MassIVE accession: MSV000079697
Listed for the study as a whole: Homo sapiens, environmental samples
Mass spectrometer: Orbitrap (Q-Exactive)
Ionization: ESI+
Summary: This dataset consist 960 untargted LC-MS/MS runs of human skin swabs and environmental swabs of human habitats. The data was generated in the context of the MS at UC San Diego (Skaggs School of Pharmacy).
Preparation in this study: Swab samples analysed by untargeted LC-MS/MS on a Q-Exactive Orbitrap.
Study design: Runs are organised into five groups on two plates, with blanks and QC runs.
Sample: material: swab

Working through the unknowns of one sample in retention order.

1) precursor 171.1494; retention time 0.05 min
81.0713; 5
83.0505; 4
83.0861; 15 (C6H11+ (C3H8N2O lost))
85.0292; 2
89.0714; 70 (C3H9N2O+ (C6H10 lost))
93.0710; 3 (C7H9+ (C2H10N2O lost))
95.0870; 5
97.0663; 5
97.1026; 6
99.0456; 5
107.0864; 4 (C8H11+ (CH8N2O lost))
111.0456; 11
125.0607; 2
125.0971; 3 (C8H13O+ (CH6N2 lost))
139.0390; 18
153.0928; 2
171.1492; 100 (precursor)
Which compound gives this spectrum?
Likely formula C9H18N2O ([M+H]+, ion C9H19N2O+). Estimated probability 0.90.
Chance of each structure for C9H18N2O [M+H]+: 0.25 3-Cyclohexyl-1,1-dimethylurea, CN(C)C(=O)NC1CCCCC1; 0.05 1-Cyclohexyl-3-ethylurea, CCNC(=O)NC1CCCCC1; 0.70 none of these

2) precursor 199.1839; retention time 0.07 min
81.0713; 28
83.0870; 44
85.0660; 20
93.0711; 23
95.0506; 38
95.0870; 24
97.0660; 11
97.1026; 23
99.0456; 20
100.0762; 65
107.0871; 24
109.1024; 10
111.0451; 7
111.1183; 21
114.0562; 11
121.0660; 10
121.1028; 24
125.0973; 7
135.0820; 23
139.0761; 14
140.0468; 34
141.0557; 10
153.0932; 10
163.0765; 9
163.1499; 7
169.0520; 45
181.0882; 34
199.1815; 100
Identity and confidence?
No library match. No confident formula.

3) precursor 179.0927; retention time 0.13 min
95.0608; 23 (C5H7N2+ (C3H4N2O lost))
105.0349; 3
110.0729; 3
119.0492; 5
120.0559; 4
137.0606; 4
137.0822; 100 (C6H9N4+ (C2H2O lost))
138.0862; 7
147.0440; 10
161.0605; 4
161.0840; 3
179.0951; 13 (precursor)
What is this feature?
Tentative composition C8H11N4O+. Estimated probability 0.80.

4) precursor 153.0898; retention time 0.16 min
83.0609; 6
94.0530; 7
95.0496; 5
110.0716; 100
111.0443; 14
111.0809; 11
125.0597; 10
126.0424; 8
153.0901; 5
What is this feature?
Likely formula C9H12O2 ([M+H]+, ion C9H13O2+).

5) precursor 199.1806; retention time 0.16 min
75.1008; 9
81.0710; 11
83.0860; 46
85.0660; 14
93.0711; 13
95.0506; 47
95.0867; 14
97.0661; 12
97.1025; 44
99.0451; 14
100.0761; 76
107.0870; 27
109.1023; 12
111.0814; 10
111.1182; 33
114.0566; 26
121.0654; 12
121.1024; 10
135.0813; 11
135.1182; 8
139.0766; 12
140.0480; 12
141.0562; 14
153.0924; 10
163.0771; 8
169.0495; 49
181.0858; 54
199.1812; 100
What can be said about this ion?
Tentative composition C11H23N2O+. Another ion of the same compound would help confirm this.

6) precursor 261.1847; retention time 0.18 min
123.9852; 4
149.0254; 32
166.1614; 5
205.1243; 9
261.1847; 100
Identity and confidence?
Tentative composition C17H25O2+. A better scan would help confirm this.

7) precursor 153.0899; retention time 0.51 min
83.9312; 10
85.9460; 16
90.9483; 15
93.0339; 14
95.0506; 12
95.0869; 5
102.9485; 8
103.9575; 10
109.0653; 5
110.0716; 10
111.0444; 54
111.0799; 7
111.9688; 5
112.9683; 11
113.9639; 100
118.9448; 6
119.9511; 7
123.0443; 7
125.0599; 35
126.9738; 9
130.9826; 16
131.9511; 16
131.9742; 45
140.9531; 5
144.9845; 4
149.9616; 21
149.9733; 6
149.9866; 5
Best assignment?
Reads as inorganic or metal-containing ion. Estimated probability 0.80.

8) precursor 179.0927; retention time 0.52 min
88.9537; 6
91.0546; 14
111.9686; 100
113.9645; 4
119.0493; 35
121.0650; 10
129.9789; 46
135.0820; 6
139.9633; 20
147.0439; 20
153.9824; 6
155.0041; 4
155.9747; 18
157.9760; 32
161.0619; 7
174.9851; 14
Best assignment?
Tentative composition C8H11N4O+. A better scan would help confirm this. Some main peaks are unassigned, so the spectrum may be mixed.

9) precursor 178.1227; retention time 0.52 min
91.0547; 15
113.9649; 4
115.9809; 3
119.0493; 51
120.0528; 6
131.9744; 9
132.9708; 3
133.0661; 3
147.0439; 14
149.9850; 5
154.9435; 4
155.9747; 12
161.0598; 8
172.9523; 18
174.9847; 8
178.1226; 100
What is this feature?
Tentative composition C11H16NO+.

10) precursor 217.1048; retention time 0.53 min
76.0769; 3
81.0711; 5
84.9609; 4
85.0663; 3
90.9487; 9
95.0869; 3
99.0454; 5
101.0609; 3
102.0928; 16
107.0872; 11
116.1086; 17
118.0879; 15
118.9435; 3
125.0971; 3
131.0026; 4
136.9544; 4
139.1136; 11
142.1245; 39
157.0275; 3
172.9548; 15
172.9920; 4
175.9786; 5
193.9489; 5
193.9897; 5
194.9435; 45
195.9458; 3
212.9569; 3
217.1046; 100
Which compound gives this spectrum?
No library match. No confident formula.

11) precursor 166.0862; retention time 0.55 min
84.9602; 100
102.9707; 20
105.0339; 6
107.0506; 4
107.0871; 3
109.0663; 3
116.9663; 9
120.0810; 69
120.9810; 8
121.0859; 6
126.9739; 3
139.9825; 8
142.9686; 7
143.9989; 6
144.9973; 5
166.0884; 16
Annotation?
Ion formula C9H12NO2+; adduct and structure open. Some main peaks are unassigned, so the spectrum may be mixed.

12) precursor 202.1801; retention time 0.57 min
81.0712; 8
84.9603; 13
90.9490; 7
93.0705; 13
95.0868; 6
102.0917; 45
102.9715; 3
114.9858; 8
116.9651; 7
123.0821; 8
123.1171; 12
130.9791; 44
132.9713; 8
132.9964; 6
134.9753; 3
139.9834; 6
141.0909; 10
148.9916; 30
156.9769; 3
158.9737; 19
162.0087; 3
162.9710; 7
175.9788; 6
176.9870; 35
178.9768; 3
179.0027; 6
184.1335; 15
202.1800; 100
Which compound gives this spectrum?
Ion formula C11H24NO2+; adduct and structure open.

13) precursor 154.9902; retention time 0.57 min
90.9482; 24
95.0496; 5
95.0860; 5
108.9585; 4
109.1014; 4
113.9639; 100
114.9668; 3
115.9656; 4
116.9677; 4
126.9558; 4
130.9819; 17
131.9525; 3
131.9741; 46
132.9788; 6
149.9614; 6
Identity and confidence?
Reads as inorganic or metal-containing ion. Estimated probability 0.80.

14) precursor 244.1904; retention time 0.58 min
84.0822; 2
84.9610; 5
85.0661; 11 (C5H9O+ (C8H17NO2 lost))
87.0445; 22 (C4H7O2+ (C9H19NO lost))
97.1020; 2 (C7H13+ (C6H13NO3 lost))
102.0929; 10
104.0711; 15 (C4H10NO2+ (C9H16O lost))
123.1184; 11
124.1216; 3
125.0973; 3 (C8H13O+ (C5H13NO2 lost))
143.0960; 9
144.1021; 54 (C7H14NO2+ (C6H12O lost))
145.1067; 4
158.9622; 2
158.9980; 2
192.9130; 3
193.1400; 5
216.8938; 2
220.9078; 4
244.1905; 100 (precursor)
What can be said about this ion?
Likely formula C13H25NO3 ([M+H]+, ion C13H26NO3+). Estimated probability 0.82.

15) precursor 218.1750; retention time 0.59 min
78.0563; 3
84.9609; 3
85.0660; 3
102.0926; 3
118.0879; 28
120.0586; 4
123.1184; 7
133.0187; 3
142.1227; 100 (C8H16NO+ (C3H8O2 lost))
143.1260; 13
172.9545; 12
191.0614; 9
194.9434; 43
195.9454; 4
218.1749; 88 (precursor)
Which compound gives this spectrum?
Tentative composition C11H24NO3+. Estimated probability 0.83.
Chance of each structure for C11H23NO3 [M+H]+: 0.10 1-(2-hydroxyethoxy)-2,2,6,6-tetramethylpiperidin-4-ol, CC1(C)CC(O)CC(C)(C)N1OCCO; 0.90 none of these
